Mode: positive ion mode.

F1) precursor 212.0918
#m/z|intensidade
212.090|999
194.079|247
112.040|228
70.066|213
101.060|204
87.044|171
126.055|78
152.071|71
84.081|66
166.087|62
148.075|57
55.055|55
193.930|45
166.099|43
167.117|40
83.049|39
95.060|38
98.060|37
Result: Likely formula C10H13NO4 ([M+H]+, ion C10H14NO4+). RT 26 s.
Peaks:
  55.055 C4H7+
  70.066 C4H8N+
  83.049 C5H7O+
  84.081 C5H10N+
  87.044 C4H7O2+
  98.060 C5H8NO+
  101.060 C5H9O2+
  112.040 C5H6NO2+
  126.055 C6H8NO2+ (C4H6O2 lost)
  148.075 C9H10NO+ (CH2O2 + H2O lost)
  152.071 C8H10NO2+ (C2H4O2 lost)
  166.087 C9H12NO2+ (CH2O2 lost)
  212.090 C10H14NO4+ precursor

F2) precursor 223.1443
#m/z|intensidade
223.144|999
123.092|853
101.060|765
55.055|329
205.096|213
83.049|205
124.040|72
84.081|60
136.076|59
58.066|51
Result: Best ion formula, uncertain: C12H19N2O2+. RT 26 s.
Peaks:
  55.055 C4H7+
  58.066 C3H8N+
  83.049 C5H7O+
  84.081 C5H10N+
  101.060 C5H9O2+
  123.092 C7H11N2+
  124.040 C6H6NO2+ (C6H13N lost)
  136.076 C8H10NO+ (C4H9NO lost)
  223.144 C12H19N2O2+ precursor

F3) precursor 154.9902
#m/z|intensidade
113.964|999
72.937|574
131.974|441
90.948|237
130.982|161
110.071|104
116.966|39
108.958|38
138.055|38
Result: Reads as inorganic or metal-containing ion. RT 27 s.

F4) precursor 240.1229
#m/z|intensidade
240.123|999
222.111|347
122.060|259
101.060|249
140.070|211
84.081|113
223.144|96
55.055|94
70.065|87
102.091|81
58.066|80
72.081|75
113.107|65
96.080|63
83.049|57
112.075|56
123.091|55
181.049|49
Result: The ion is C12H18NO4+. This scan alone may not settle the call. RT 28 s.
Peaks:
  55.055 C4H7+
  58.066 C3H8N+
  70.065 C4H8N+
  72.081 C4H10N+
  83.049 C5H7O+
  84.081 C5H10N+
  96.080 C6H10N+
  101.060 C5H9O2+
  102.091 C5H12NO+
  112.075 C6H10NO+
  122.060 C7H8NO+
  140.070 C7H10NO2+
  181.049 C9H9O4+ (C3H9N lost)
  222.111 C12H16NO3+ (H2O lost)
  240.123 C12H18NO4+ precursor

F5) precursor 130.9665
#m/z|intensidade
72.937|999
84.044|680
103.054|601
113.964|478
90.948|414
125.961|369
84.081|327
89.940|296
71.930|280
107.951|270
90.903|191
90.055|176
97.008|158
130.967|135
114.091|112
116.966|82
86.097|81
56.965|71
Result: Reads as inorganic or metal-containing ion. RT 28 s.

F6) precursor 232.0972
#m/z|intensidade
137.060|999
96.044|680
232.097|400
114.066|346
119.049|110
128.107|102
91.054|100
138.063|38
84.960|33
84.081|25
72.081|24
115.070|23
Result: Best ion formula, uncertain: C13H14NO3+. RT 28 s.
Structure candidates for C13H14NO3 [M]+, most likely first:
  Oc1ccc[n+](CCc2ccc(O)c(O)c2)c1 (in silico) 0.18
  something else 0.82
Peaks:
  91.054 C7H7+
  96.044 C5H6NO+
  119.049 C8H7O+
  137.060 C8H9O2+ (C5H5NO lost)
  232.097 C13H14NO3+ precursor

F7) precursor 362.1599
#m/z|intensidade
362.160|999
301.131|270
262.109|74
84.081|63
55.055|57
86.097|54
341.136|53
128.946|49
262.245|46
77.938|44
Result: By mass alone: 86.097 C5H12N+, 84.081 C5H10N+, 55.055 C4H7+. Often a marker: 86.097 (leucine or isoleucine immonium), 84.081 (lysine or pipecolate immonium); isomers are possible. RT 29 s.

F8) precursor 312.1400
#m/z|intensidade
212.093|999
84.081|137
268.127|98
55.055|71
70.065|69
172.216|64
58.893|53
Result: By mass alone: 84.081 C5H10N+, 70.065 C4H8N+, 55.055 C4H7+. RT 29 s.

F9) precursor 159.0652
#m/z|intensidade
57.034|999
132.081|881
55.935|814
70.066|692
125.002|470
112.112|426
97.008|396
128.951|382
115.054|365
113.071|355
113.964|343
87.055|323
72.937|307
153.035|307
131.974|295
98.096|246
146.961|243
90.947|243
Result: Reads as inorganic or metal-containing ion. This scan alone may not settle the call. RT 30 s.

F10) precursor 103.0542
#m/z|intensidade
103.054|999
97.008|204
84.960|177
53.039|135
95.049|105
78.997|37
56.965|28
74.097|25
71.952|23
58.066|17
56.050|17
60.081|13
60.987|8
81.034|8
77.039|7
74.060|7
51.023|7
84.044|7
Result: The ion is C8H7+. This scan alone may not settle the call. RT 30 s.

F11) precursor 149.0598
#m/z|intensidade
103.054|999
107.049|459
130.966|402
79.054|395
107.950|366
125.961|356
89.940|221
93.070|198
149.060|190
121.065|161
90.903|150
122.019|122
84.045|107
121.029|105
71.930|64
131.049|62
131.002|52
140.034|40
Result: Likely formula C9H8O2 ([M+H]+, ion C9H9O2+). RT 30 s.
Peaks:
  79.054 C6H7+ (C3H2O2 lost)
  93.070 C7H9+ (C2O2 lost)
  103.054 C8H7+ (CH2O2 lost)
  107.049 C7H7O+ (C2H2O lost)
  121.029 C7H5O2+ (C2H4 lost)
  121.065 C8H9O+ (CO lost)
  131.049 C9H7O+ (H2O lost)
  149.060 C9H9O2+ precursor

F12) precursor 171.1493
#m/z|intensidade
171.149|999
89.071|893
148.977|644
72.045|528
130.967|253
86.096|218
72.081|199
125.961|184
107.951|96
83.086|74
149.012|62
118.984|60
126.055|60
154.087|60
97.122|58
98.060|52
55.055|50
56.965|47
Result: Tentatively 3-Cyclohexyl-1,1-dimethylurea, CN(C)C(=O)NC1CCCCC1 (C9H18N2O, [M+H]+). RT 30 s.
Structure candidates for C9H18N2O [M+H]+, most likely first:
  3-Cyclohexyl-1,1-dimethylurea, CN(C)C(=O)NC1CCCCC1 0.57
  something else 0.43
Peaks:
  55.055 C4H7+
  72.045 C3H6NO+ (C6H13N lost)
  72.081 C4H10N+ (C5H9NO lost)
  83.086 C6H11+ (C3H8N2O lost)
  86.096 C5H12N+ (C4H7NO lost)
  89.071 C3H9N2O+ (C6H10 lost)
  98.060 C5H8NO+ (C4H11N lost)
  171.149 C9H19N2O+ precursor

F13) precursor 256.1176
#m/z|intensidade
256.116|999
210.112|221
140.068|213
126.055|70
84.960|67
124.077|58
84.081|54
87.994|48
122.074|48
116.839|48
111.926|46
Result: Best ion formula, uncertain: C12H18NO5+. RT 32 s.

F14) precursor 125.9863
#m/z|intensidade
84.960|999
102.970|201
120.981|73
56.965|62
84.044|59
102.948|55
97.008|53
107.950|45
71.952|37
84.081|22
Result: Probably not a sample metabolite as such: calcium adduct ion, CaC3H4NO2+. RT 32 s.

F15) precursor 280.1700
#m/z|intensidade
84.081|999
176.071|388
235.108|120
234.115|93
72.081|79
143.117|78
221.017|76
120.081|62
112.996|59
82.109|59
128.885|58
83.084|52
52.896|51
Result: By mass alone: 120.081 C8H10N+, 84.081 C5H10N+, 72.081 C4H10N+. Often a marker: 84.081 (lysine or pipecolate immonium); isomers are possible. RT 32 s.

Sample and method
Organism or sample type: Rattus
Instrument: Q Exactive
Preparation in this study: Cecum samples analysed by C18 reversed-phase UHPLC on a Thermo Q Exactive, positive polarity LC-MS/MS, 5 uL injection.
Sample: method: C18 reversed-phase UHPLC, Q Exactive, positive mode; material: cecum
Study: SEED - Rat Cecum
